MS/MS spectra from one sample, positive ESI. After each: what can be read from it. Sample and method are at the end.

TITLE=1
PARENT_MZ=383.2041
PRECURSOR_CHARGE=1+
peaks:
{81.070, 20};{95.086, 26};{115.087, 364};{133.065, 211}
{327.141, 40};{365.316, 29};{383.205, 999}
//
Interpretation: Tentative composition C18H32NaO7+. Another ion of the same compound would help confirm this. RT 5.5 min.

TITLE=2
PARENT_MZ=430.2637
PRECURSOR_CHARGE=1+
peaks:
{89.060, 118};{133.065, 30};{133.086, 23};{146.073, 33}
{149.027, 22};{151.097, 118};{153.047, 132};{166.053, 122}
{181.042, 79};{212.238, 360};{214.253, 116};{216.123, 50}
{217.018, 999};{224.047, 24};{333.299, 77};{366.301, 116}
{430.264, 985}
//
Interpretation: Tentative composition C18H40NO10+. The call may need more than this one scan. Estimated probability 0.53. RT 5.6 min.
Assigned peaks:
  m/z 89.060 C4H9O2+
  m/z 151.097 C6H15O4+
  m/z 212.238 C14H30N+
  m/z 214.253 C14H32N+
  m/z 216.123 C10H18NO4+
  m/z 217.018 C4H9O10+
  m/z 430.264 C18H40NO10+ precursor

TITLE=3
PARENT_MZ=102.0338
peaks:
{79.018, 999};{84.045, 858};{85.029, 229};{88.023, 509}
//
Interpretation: No formula scored well. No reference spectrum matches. RT 5.2 min.

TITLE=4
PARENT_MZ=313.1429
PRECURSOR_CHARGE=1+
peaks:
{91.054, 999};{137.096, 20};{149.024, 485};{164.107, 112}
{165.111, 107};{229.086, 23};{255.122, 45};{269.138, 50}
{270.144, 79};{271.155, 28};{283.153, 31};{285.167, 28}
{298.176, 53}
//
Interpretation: Likely Benzyl butyl phthalate, CCCCOC(=O)c1ccccc1C(=O)OCc1ccccc1 or a close isomer (C19H20O4, [M+H]+). Likely class: Benzene and substituted derivatives. Estimated probability 0.82. RT 5.4 min.
Assigned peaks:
  m/z 91.054 C7H7+
  m/z 149.024 C8H5O3+
Chance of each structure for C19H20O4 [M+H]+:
  Benzyl butyl phthalate, CCCCOC(=O)c1ccccc1C(=O)OCc1ccccc1 82%
  not listed 18%

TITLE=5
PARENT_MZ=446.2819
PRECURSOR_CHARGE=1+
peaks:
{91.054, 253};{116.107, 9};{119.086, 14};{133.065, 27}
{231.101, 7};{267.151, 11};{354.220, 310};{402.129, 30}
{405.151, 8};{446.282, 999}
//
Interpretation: Tentatively Strepthonium A, CC(C)(C)CC(C)(C)c1ccc(OCCOCC[N+](C)(C)Cc2ccccc2)c(Cl)c1 (C27H41ClNO2, [M]+). Estimated probability 0.64. RT 5.2 min.
Assigned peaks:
  m/z 91.054 C7H7+
  m/z 119.086 C9H11+
  m/z 133.065 C9H9O+
  m/z 354.220 C20H33ClNO2+ (loss of C7H8)
  m/z 446.282 C27H41ClNO2+ precursor
Chance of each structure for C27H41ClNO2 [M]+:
  Strepthonium A, CC(C)(C)CC(C)(C)c1ccc(OCCOCC[N+](C)(C)Cc2ccccc2)c(Cl)c1 64%
  not listed 36%

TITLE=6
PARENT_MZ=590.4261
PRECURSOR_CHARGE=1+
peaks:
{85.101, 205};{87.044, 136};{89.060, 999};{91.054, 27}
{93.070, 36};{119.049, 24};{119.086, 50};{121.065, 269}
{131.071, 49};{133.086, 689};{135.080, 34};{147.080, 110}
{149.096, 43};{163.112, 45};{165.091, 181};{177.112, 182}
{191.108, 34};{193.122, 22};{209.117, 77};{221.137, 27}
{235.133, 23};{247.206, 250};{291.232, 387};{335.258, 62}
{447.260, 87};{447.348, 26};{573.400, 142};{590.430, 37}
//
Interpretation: [M+NH4]+ of C31H56O9; a weak lead is CCCCCCCCCc1ccc(OCCOCCOCCOCCOCCOCCOCCOCCO)cc1 or something close to it. Estimated probability 0.52. RT 5.6 min.
Assigned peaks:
  m/z 85.101 C6H13+
  m/z 87.044 C4H7O2+
  m/z 119.086 C9H11+
  m/z 121.065 C8H9O+
  m/z 131.071 C6H11O3+
  m/z 147.080 C10H11O+
  m/z 149.096 C10H13O+
  m/z 163.112 C11H15O+
  m/z 165.091 C10H13O2+
  m/z 209.117 C12H17O3+
  m/z 247.206 C17H27O+
  m/z 291.232 C19H31O2+
  m/z 447.260 C22H39O9+
  m/z 573.400 C31H57O9+ (loss of NH3)
  m/z 590.430 C31H60NO9+ precursor
Chance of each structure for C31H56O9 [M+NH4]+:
  CCCCCCCCCc1ccc(OCCOCCOCCOCCOCCOCCOCCOCCO)cc1 30%
  CCCCCCC(C)(C)c1ccc(OCCOCCOCCOCCOCCOCCOCCOCCO)cc1 20%
  not listed 50%

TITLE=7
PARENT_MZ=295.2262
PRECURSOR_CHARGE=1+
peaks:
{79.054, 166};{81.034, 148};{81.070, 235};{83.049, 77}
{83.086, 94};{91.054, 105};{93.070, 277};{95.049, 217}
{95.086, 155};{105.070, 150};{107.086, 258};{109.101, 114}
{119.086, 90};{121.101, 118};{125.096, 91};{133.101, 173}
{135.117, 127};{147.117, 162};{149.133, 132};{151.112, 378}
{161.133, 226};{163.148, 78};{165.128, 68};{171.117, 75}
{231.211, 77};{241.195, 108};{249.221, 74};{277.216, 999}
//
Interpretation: A weak lead: FA 18:3;O, C18H30O3, [M+H]+. Estimated probability 0.55. RT 5.4 min.
Assigned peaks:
  m/z 79.054 C6H7+
  m/z 81.034 C5H5O+
  m/z 81.070 C6H9+
  m/z 83.049 C5H7O+
  m/z 83.086 C6H11+
  m/z 91.054 C7H7+
  m/z 93.070 C7H9+
  m/z 95.049 C6H7O+
  m/z 95.086 C7H11+
  m/z 105.070 C8H9+
  m/z 107.086 C8H11+
  m/z 109.101 C8H13+
  m/z 119.086 C9H11+
  m/z 121.101 C9H13+
  m/z 125.096 C8H13O+
  m/z 133.101 C10H13+
  m/z 135.117 C10H15+
  m/z 147.117 C11H15+
  m/z 149.133 C11H17+
  m/z 151.112 C10H15O+
  m/z 161.133 C12H17+
  m/z 163.148 C12H19+
  m/z 165.128 C11H17O+
  m/z 231.211 C17H27+ (loss of CH2O2 + H2O)
  m/z 241.195 C18H25+ (loss of 3 H2O)
  m/z 249.221 C17H29O+ (loss of CH2O2)
  m/z 277.216 C18H29O2+ (loss of H2O)

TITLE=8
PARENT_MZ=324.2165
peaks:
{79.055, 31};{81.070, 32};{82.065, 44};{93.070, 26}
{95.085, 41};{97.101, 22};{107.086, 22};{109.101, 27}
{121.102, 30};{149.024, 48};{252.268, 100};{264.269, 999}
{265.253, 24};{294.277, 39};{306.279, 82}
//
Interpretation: Tentative composition C18H30NO4+. Some main peaks are unassigned, so the spectrum may be mixed. RT 5.5 min.

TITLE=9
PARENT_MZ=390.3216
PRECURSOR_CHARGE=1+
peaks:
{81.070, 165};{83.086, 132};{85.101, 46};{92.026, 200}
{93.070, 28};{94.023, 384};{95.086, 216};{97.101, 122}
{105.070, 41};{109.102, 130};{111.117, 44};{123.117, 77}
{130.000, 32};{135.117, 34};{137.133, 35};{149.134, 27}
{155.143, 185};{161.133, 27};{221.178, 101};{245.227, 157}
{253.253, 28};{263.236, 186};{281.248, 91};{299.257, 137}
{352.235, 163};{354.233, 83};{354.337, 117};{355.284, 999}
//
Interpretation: A weak lead: MG 18:1;O, C21H40O5, [M+NH4]+. Estimated probability 0.82. RT 5.5 min.
Assigned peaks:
  m/z 81.070 C6H9+
  m/z 83.086 C6H11+
  m/z 85.101 C6H13+
  m/z 92.026 C6H4O+•
  m/z 95.086 C7H11+
  m/z 97.101 C7H13+
  m/z 105.070 C8H9+
  m/z 109.102 C8H13+
  m/z 111.117 C8H15+
  m/z 123.117 C9H15+
  m/z 155.143 C10H19O+
  m/z 245.227 C18H29+
  m/z 281.248 C18H33O2+
  m/z 299.257 C18H35O3+ (loss of C3H9NO2)
  m/z 355.284 C21H39O4+ (loss of H2O + NH3)

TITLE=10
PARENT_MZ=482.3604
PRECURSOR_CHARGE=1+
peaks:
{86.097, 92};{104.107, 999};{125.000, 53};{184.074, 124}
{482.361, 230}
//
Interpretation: Likely the lipid LPC O-16:0 (C24H52NO6P, [M+H]+). Estimated probability 0.84. RT 5.2 min.
Assigned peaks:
  m/z 86.097 C5H12N+
  m/z 104.107 C5H14NO+
  m/z 125.000 C2H6O4P+
  m/z 184.074 C5H15NO4P+
  m/z 482.361 C24H53NO6P+ precursor

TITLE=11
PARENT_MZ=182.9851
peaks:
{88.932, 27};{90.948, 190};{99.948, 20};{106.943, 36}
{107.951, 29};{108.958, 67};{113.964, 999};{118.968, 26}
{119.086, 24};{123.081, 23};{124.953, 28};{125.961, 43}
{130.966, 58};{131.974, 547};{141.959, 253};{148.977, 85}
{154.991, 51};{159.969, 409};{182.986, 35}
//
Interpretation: Reads as inorganic or metal-containing ion. Estimated probability 0.80. RT 5.4 min.

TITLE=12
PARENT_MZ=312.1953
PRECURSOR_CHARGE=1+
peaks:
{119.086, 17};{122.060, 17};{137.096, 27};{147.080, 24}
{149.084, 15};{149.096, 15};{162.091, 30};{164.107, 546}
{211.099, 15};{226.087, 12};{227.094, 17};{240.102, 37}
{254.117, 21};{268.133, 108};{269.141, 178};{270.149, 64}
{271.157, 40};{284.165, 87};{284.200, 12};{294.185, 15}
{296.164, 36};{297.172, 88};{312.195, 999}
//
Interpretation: [M+H]+ of C20H25NO2; a weak lead is CC1=CC(=O)C(C(C)C)=CC1=Nc1cc(C(C)C)c(O)cc1C or something close to it. Estimated probability 0.51. RT 5.5 min.
Assigned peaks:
  m/z 137.096 C9H13O+
  m/z 147.080 C10H11O+
  m/z 162.091 C10H12NO+
  m/z 164.107 C10H14NO+
  m/z 240.102 C15H14NO2+ (loss of C5H12)
  m/z 268.133 C17H18NO2+ (loss of C3H8)
  m/z 269.141 C17H19NO2+•
  m/z 270.149 C17H20NO2+ (loss of C3H6)
  m/z 284.165 C18H22NO2+ (loss of C2H4)
  m/z 296.164 C19H22NO2+ (loss of CH4)
  m/z 297.172 C19H23NO2+•
  m/z 312.195 C20H26NO2+ precursor
Chance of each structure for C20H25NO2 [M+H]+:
  CC1=CC(=O)C(C(C)C)=CC1=Nc1cc(C(C)C)c(O)cc1C 41%
  not listed 59%

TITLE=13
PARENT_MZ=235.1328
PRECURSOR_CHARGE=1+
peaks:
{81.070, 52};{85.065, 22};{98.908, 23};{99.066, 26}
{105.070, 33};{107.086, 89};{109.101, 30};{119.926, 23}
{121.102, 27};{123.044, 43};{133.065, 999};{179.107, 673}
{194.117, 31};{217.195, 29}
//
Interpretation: Ion C14H19O3+, likely [M+H]+ of C14H18O3; structure open. Estimated probability 0.82. RT 5.2 min.
Assigned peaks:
  m/z 81.070 C6H9+
  m/z 107.086 C8H11+
  m/z 123.044 C7H7O2+
  m/z 133.065 C9H9O+
  m/z 179.107 C11H15O2+ (loss of C3H4O)

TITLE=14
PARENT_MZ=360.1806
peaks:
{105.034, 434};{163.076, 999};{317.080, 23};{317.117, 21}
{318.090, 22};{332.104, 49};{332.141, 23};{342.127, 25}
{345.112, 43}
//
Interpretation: Tentative composition C20H26NO5+. Estimated probability 0.89. RT 5.3 min.
Assigned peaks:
  m/z 105.034 C7H5O+
  m/z 163.076 C10H11O2+

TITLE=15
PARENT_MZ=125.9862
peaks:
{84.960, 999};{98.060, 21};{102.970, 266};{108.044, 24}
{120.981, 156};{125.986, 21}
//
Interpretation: Reads as calcium adduct ion (CaC3H4NO2+). Estimated probability 0.65. RT 5.4 min.

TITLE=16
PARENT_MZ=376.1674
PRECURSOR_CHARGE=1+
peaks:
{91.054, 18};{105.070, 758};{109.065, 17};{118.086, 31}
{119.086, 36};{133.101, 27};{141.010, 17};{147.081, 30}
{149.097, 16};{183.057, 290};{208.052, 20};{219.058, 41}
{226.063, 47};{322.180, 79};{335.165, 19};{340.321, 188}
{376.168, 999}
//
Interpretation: Ion C21H27ClNO3+, likely [M+H]+ of C21H26ClNO3; structure open. Estimated probability 0.85. RT 5.4 min.
Assigned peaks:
  m/z 105.070 C8H9+
  m/z 118.086 C5H12NO2+
  m/z 119.086 C9H11+
  m/z 183.057 C10H12ClO+
  m/z 219.058 C13H12ClO+
  m/z 226.063 C11H13ClNO2+
  m/z 322.180 C21H24NO2+ (loss of H3ClO)
  m/z 376.168 C21H27ClNO3+ precursor

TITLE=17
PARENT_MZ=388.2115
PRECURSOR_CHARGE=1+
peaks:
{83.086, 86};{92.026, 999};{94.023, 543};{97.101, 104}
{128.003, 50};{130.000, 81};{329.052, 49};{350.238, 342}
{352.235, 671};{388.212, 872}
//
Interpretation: Tentative composition C22H30NO5+. This scan alone may not settle the call. RT 5.4 min.

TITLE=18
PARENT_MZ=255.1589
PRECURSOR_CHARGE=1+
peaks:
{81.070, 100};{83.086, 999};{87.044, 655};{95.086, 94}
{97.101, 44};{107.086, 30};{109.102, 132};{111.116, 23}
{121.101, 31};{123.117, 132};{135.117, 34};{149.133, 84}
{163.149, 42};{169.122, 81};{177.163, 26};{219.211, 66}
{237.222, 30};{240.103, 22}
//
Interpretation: Ion C14H23O4+, likely [M+H]+ of C14H22O4; structure open. Estimated probability 0.86. RT 5.2 min.
Assigned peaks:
  m/z 81.070 C6H9+
  m/z 83.086 C6H11+
  m/z 87.044 C4H7O2+
  m/z 95.086 C7H11+
  m/z 97.101 C7H13+
  m/z 109.102 C8H13+
  m/z 123.117 C9H15+
  m/z 149.133 C11H17+
  m/z 163.149 C12H19+ (loss of C2H4O4)
  m/z 169.122 C10H17O2+ (loss of C4H6O2)
Chance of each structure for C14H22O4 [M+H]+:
  6-(2-methylprop-2-enoyloxy)hexyl 2-methylprop-2-enoate, C=C(C)C(=O)OCCCCCCOC(=O)C(=C)C 47%
  6-but-2-enoyloxyhexyl but-2-enoate, CC=CC(=O)OCCCCCCOC(=O)C=CC 13%
  C=C(C)C(=O)OCCC(C)CCOC(=O)C(=C)C 4%
  not listed 36%

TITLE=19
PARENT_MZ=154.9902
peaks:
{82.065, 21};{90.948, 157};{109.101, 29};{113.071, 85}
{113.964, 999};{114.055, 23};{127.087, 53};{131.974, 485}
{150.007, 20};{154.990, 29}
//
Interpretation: Reads as inorganic or metal-containing ion. Estimated probability 0.80. RT 5.4 min.

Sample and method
Species: Homo sapiens
Mass spectrometer: Q Exactive
Study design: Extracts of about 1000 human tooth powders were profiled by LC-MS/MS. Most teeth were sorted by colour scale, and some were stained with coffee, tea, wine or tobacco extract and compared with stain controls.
This injection: extract: methanol-water (1:1); method: C18 reverse phase, ESI positive, Q Exactive; material: tooth powder; clinical group: no disease reported
Study: phase2 1000 teeth
Repository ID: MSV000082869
